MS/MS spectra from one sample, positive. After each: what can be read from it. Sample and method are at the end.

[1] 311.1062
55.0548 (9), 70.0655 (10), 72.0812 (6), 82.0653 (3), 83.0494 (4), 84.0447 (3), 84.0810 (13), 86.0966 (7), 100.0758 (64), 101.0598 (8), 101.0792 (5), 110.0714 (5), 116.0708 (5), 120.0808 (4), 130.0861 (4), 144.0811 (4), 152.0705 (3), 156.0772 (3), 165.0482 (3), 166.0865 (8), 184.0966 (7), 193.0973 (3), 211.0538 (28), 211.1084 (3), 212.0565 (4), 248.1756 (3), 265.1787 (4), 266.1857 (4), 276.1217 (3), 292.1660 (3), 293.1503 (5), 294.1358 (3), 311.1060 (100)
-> By mass alone: 144.0811 C10H10N+, 120.0808 C8H10N+, 116.0708 C5H10NO2+, 86.0966 C5H12N+, 84.0810 C5H10N+, 83.0494 C5H7O+, 72.0812 C4H10N+, 70.0655 C4H8N+, 55.0548 C4H7+. Possible markers: 84.0810 (lysine or pipecolate immonium), 70.0655 (proline immonium). Formula candidates: C14H19N2O4S+ (score 0.30, explains 82%). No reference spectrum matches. Elutes at 107 s.

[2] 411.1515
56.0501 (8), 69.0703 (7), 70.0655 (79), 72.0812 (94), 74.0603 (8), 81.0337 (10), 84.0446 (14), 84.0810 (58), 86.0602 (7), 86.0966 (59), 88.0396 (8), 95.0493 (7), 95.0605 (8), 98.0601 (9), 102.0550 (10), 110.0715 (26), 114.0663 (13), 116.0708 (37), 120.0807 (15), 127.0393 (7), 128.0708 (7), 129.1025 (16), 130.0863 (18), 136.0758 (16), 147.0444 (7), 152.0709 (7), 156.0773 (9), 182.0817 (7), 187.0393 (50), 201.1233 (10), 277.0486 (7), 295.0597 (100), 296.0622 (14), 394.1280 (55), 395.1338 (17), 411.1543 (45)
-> Formula candidates: C17H23N4O8+ (score 0.88, explains 93%). Under C17H23N4O8+: assigned ions: 201.1233 C9H17N2O3+, 187.0393 C11H7O3+, 182.0817 C9H12NO3+, 156.0773 C6H10N3O2+, 152.0709 C8H10NO2+, 147.0444 C9H7O2+, 136.0758 C8H10NO+, 130.0863 C6H12NO2+, 129.1025 C6H13N2O+, 128.0708 C6H10NO2+, 127.0393 C6H7O3+, 120.0807 C8H10N+, 116.0708 C5H10NO2+, 114.0663 C4H8N3O+, 110.0715 C5H8N3+, 102.0550 C4H8NO2+, 98.0601 C5H8NO+, 95.0605 C5H7N2+, 95.0493 C6H7O+, 88.0396 C3H6NO2+, 86.0966 C5H12N+, 86.0602 C4H8NO+, 84.0810 C5H10N+, 84.0446 C4H6NO+, 81.0337 C5H5O+, 74.0603 C3H8NO+, 72.0812 C4H10N+, 70.0655 C4H8N+, 69.0703 C5H9+, 56.0501 C3H6N+. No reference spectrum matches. Elutes at 107 s.

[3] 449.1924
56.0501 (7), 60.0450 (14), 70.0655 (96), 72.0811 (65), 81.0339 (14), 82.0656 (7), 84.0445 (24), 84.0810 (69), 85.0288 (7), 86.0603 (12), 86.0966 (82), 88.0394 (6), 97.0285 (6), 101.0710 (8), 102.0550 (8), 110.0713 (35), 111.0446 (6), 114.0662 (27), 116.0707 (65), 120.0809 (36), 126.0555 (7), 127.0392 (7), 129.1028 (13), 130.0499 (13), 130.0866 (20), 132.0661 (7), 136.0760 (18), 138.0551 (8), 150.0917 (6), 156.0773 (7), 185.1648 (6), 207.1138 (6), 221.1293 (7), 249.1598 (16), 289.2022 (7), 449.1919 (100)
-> By mass alone: 150.0917 C9H12NO+, 136.0760 C8H10NO+, 132.0661 C5H10NO3+, 130.0866 C6H12NO2+, 130.0499 C5H8NO3+, 129.1028 C6H13N2O+, 126.0555 C6H8NO2+, 120.0809 C8H10N+, 116.0707 C5H10NO2+, 111.0446 C6H7O2+, 102.0550 C4H8NO2+, 101.0710 C4H9N2O+, 88.0394 C3H6NO2+, 86.0966 C5H12N+, 86.0603 C4H8NO+, 85.0288 C4H5O2+, 84.0810 C5H10N+, 84.0445 C4H6NO+, 82.0656 C5H8N+, 81.0339 C5H5O+, 72.0811 C4H10N+, 70.0655 C4H8N+, 60.0450 C2H6NO+, 56.0501 C3H6N+. Possible markers: 136.0760 (tyrosine immonium), 120.0809 (phenylalanine immonium), 86.0966 (leucine or isoleucine immonium). Formula: undetermined. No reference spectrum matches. Elutes at 108 s.

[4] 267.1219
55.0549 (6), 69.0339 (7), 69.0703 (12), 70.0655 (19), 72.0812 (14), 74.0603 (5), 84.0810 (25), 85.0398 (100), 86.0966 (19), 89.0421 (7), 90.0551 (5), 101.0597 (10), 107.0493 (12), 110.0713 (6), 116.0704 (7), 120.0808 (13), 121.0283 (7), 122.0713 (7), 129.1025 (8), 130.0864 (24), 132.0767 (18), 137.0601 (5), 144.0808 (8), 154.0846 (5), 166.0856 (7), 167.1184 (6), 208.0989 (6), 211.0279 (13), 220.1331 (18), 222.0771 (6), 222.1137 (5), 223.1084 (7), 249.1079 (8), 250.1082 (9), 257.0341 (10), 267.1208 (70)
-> By mass alone: 144.0808 C10H10N+, 120.0808 C8H10N+, 116.0704 C5H10NO2+, 90.0551 C3H8NO2+, 86.0966 C5H12N+, 85.0398 C3H5N2O+, 84.0810 C5H10N+, 74.0603 C3H8NO+, 72.0812 C4H10N+, 70.0655 C4H8N+, 69.0703 C5H9+, 69.0339 C4H5O+, 55.0549 C4H7+. Possible markers: 86.0966 (leucine or isoleucine immonium), 84.0810 (lysine or pipecolate immonium), 70.0655 (proline immonium). Formula: undetermined. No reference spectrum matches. Elutes at 108 s.

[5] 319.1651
55.0548 (3, C4H7+), 60.0450 (1, C2H6NO+), 70.0655 (3, C4H8N+), 72.0811 (3, C4H10N+), 83.0493 (1, C5H7O+), 84.0809 (3, C5H10N+), 86.0965 (6, C5H12N+), 87.0555 (1, C3H7N2O+), 101.0598 (3, C5H9O2+), 110.0713 (1), 116.0706 (2, C5H10NO2+), 119.0605 (4, C7H7N2+), 120.0808 (2, C8H10N+), 159.1130 (7, C7H15N2O2+), 173.1288 (2, C8H17N2O2+), 187.1081 (2, C8H15N2O3+), 211.0862 (1), 219.1131 (23, C12H15N2O2+), 220.1167 (3), 232.0056 (2), 301.1174 (1), 319.1652 (100, C17H23N2O4+ (precursor))
-> Ion formula probably C17H23N2O4+. Elutes at 108 s.

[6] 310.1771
55.0548 (14, C4H7+), 70.0655 (12, C4H8N+), 72.0811 (11, C4H10N+), 74.0603 (4, C3H8NO+), 83.0492 (6, C5H7O+), 84.0445 (5, C4H6NO+), 84.0810 (26, C5H10N+), 86.0966 (17, C5H12N+), 100.0758 (100, C5H10NO+), 101.0598 (22, C5H9O2+), 101.0789 (5), 107.0493 (5, C7H7O+), 110.0716 (7, C5H8N3+), 116.0707 (8, C5H10NO2+), 120.0809 (7, C8H10N+), 129.1023 (5, C6H13N2O+), 130.0862 (6, C6H12NO2+), 149.0709 (4, C8H9N2O+), 151.0866 (6, C8H11N2O+), 152.0707 (11, C8H10NO2+), 166.0863 (9, C9H12NO2+), 177.0545 (6, C10H9O3+), 184.0969 (9, C9H14NO3+), 193.0978 (7, C10H13N2O2+), 197.0895 (5), 209.1285 (4, C11H17N2O2+), 211.0541 (13), 211.1080 (37, C10H15N2O3+ loss of C5H9NO), 211.1435 (10, C11H19N2O2+ loss of C4H5NO2), 248.1754 (12, C14H22N3O+ loss of CH2O3), 265.1788 (5), 266.1868 (10, C14H24N3O2+ loss of CO2), 288.1812 (4), 293.1504 (12, C15H21N2O4+ loss of NH3), 310.1754 (57, C15H24N3O4+ (precursor))
-> Ion formula probably C15H24N3O4+. The call may need more than this one scan. Elutes at 109 s.
Candidates for C15H23N3O4 [M+H]+, with the chance of each: H-Lys-Tyr-OH, NCCCCC(N)C(=O)NC(Cc1ccc(O)cc1)C(=O)O, p=0.21; tyrosyllysine, NCCCCC(NC(=O)C(N)Cc1ccc(O)cc1)C(=O)O, p=0.08; not listed, p=0.71

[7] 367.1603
70.0655 (4, C4H8N+), 84.0810 (7, C5H10N+), 86.0966 (8, C5H12N+), 147.0918 (19, C9H11N2+), 182.0813 (16, C9H12NO3+), 281.1494 (100, C14H21N2O4+ loss of C2H2N2O2), 282.1525 (17), 324.1554 (5, C15H22N3O5+ loss of HNCO), 350.1350 (27, C16H20N3O6+ loss of NH3), 351.1384 (6)
-> Ion formula probably C16H23N4O6+. A better scan would help confirm this. Elutes at 109 s.

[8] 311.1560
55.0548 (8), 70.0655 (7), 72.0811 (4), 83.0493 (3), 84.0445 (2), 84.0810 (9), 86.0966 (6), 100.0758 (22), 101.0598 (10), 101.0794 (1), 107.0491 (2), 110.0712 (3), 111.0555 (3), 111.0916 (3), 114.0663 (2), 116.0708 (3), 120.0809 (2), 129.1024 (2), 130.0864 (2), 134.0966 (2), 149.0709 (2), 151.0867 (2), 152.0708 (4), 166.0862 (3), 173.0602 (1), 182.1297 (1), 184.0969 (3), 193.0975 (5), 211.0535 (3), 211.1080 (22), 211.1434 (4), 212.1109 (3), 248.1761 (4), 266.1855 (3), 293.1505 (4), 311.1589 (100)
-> By mass alone: 134.0966 C9H12N+, 120.0809 C8H10N+, 116.0708 C5H10NO2+, 111.0916 C6H11N2+, 111.0555 C5H7N2O+, 86.0966 C5H12N+, 84.0810 C5H10N+, 84.0445 C4H6NO+, 72.0811 C4H10N+, 70.0655 C4H8N+, 55.0548 C4H7+. Possible markers: 86.0966 (leucine or isoleucine immonium), 84.0810 (lysine or pipecolate immonium), 70.0655 (proline immonium). Formula: undetermined. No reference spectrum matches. Elutes at 109 s.

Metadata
Organism or sample type: Mus musculus
MS platform: Q Exactive
Study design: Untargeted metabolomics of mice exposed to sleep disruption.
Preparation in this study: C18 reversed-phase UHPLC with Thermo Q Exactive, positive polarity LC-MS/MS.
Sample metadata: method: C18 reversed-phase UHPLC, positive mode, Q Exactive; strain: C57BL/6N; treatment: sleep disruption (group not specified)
Title: ONR MouseStudy
Tags: Sleep disruption
Accession: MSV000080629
